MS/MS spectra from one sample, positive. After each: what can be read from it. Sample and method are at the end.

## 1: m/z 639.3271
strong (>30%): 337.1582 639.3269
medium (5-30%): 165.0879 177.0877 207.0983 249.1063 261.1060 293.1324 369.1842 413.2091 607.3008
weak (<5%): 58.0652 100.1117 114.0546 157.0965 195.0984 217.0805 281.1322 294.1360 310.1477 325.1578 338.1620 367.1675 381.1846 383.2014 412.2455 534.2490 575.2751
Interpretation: Mass differences fit CH4O to 607.3008. Low-mass fragments fit 114.0546 C5H8NO2+, 58.0652 C3H8N+. No confident formula. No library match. Eluted at 4.7 min.

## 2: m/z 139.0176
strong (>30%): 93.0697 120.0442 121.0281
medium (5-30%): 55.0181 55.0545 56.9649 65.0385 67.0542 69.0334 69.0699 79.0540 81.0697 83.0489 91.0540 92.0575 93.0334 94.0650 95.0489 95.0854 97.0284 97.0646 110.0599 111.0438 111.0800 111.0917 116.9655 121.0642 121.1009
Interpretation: Reads as calcium adduct ion (CaC4H7N2O+). This scan alone may not settle the call. (p = 0.77). Eluted at 4.7 min.

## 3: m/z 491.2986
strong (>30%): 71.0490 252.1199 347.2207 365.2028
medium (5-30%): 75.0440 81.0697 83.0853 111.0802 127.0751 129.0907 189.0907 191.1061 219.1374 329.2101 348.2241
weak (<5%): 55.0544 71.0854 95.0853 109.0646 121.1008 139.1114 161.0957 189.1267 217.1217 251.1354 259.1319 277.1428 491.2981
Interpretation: Best ion formula, uncertain: C28H43O7+. This scan alone may not settle the call. (p = 0.80). Eluted at 4.8 min.
Assigned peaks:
491.2981: C28H43O7+ (precursor)
347.2207: C21H31O4+
329.2101: C21H29O3+
219.1374: C14H19O2+
217.1217: C14H17O2+
191.1061: C12H15O2+
189.0907: C12H13O2+
129.0907: C7H13O2+
127.0751: C7H11O2+
111.0802: C7H11O+
83.0853: C6H11+
81.0697: C6H9+
75.0440: C3H7O2+
71.0490: C4H7O+

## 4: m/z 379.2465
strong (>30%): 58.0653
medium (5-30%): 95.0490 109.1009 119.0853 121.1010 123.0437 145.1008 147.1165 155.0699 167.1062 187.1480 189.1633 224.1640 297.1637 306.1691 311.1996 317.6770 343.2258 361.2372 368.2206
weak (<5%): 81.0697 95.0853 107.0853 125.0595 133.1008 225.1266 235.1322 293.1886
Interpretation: Likely formula C22H34O5 ([M+H]+, ion C22H35O5+). Much of the strong signal is not assigned to this ion. Eluted at 4.8 min.

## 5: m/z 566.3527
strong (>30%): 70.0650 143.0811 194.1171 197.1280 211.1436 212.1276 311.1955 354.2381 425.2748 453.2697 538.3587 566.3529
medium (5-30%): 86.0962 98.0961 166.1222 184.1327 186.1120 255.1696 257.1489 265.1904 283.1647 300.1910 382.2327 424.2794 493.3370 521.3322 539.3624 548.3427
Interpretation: [M+H]+ of C28H47N5O7; a weak lead is CCC(C)C1NC(=O)C2CCCN2C(=O)C(CC(C)C)OC(=O)CCNC(=O)C(C)NC(=O)C(C(C)C)NC1=O or something close to it. (p = 0.52). Eluted at 4.8 min.
Ranked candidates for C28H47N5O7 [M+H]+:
0.43 CCC(C)C1NC(=O)C2CCCN2C(=O)C(CC(C)C)OC(=O)CCNC(=O)C(C)NC(=O)C(C(C)C)NC1=O
0.05 CCC(C)C1NC(=O)C2CCCN2C(=O)C(C(C)CC)OC(=O)CCNC(=O)C(C)NC(=O)C(C(C)C)NC1=O
0.52 other
Assigned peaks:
566.3529: C28H48N5O7+ (precursor)
548.3427: C28H46N5O6+ loss of H2O
538.3587: C27H48N5O6+ loss of CO
521.3322: C27H45N4O6+ loss of CH3NO
493.3370: C26H45N4O5+ loss of C2H3NO2
453.2697: C22H37N4O6+
425.2748: C21H37N4O5+
424.2794: C22H38N3O5+
382.2327: C19H32N3O5+
354.2381: C18H32N3O4+
311.1955: C16H27N2O4+
300.1910: C14H26N3O4+
283.1647: C14H23N2O4+
265.1904: C15H25N2O2+
257.1489: C12H21N2O4+
255.1696: C13H23N2O3+
212.1276: C11H18NO3+
211.1436: C11H19N2O2+
197.1280: C10H17N2O2+
194.1171: C11H16NO2+
186.1120: C9H16NO3+
184.1327: C10H18NO2+
166.1222: C10H16NO+
143.0811: C6H11N2O2+
98.0961: C6H12N+
86.0962: C5H12N+
70.0650: C4H8N+

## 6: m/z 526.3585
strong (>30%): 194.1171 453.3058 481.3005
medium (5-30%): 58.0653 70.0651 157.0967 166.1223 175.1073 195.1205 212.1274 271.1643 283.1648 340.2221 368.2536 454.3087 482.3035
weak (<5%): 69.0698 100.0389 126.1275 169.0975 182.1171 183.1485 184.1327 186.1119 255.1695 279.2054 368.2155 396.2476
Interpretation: Mass differences fit C2H7N to 481.3005. Low-mass fragments fit 166.1223 C10H16NO+, 157.0967 C7H13N2O2+, 70.0651 C4H8N+, 58.0653 C3H8N+. Formula candidates: C26H48N5O6+ (score 0.20, explains 91%). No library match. Eluted at 4.8 min.

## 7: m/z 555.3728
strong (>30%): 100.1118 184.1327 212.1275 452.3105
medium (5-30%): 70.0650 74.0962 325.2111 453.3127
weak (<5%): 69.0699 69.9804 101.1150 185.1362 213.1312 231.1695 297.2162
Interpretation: Likely formula C28H50N4O7 ([M+H]+, ion C28H51N4O7+). (p = 0.86). Eluted at 4.8 min.
Assigned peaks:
452.3105: C24H42N3O5+
325.2111: C17H29N2O4+
212.1275: C11H18NO3+
184.1327: C10H18NO2+
100.1118: C6H14N+
74.0962: C4H12N+
70.0650: C4H8N+

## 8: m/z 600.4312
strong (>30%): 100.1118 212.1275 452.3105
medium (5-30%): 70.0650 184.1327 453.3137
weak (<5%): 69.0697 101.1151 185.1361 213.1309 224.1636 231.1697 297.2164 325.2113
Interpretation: Likely formula C30H54N4O7 ([M+NH4]+, ion C30H58N5O7+). Likely class: Carboxylic acids and derivatives. (p = 0.89). Eluted at 4.8 min.
Assigned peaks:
452.3105: C24H42N3O5+
325.2113: C17H29N2O4+
212.1275: C11H18NO3+
184.1327: C10H18NO2+
100.1118: C6H14N+
70.0650: C4H8N+

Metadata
Source: Alternaria
Mass spectrometer: Q Exactive
Preparation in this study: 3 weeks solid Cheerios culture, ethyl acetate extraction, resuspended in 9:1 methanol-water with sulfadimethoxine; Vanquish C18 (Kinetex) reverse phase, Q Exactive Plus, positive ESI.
Extract: ethyl acetate
Method: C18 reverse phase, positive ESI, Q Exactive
Time: 3 weeks
Material: fungal culture extract
Study: Chemical and Genetic Fungal Diversity
Repository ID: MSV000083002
